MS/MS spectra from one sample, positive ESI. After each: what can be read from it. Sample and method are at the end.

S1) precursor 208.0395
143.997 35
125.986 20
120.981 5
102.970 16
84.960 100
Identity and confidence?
Likely calcium adduct ion: CaC7H10N3O2+. RT = 3.8 min

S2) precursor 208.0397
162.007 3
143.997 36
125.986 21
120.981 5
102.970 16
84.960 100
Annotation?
Likely calcium adduct ion: CaC7H10N3O2+. RT = 4.1 min

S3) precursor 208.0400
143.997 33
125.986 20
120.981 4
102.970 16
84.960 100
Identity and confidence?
Likely calcium adduct ion: CaC7H10N3O2+. RT = 3.5 min

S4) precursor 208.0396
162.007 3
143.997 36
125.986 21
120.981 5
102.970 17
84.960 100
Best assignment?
Likely calcium adduct ion: CaC7H10N3O2+. RT = 4.0 min

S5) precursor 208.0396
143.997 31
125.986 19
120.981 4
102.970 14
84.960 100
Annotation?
Likely calcium adduct ion: CaC7H10N3O2+. RT = 4.2 min

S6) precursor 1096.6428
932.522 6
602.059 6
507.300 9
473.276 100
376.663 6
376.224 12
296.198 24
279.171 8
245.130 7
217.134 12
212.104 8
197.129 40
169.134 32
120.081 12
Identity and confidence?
By mass alone: 169.134 C9H17N2O+, 120.081 C8H10N+. No confident formula. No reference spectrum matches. RT = 3.4 min

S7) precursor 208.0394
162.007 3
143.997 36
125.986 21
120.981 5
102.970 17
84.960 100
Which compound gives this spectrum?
Likely calcium adduct ion: CaC7H10N3O2+. RT = 3.6 min

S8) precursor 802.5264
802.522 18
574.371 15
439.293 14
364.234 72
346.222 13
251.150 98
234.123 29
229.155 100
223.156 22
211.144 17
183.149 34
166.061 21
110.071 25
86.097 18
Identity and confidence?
By mass alone: 110.071 C5H8N3+, 86.097 C5H12N+. Commonly read as 110.071 (histidine immonium), 86.097 (leucine or isoleucine immonium), though other structures fit. No confident formula. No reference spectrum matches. RT = 3.3 min

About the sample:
Listed for the study as a whole: Pseudomonas, Bacillus
Acquired on: Q Exactive
Time: 24 hours
Medium: LB
Title: Pseud Bac timecourse
Repository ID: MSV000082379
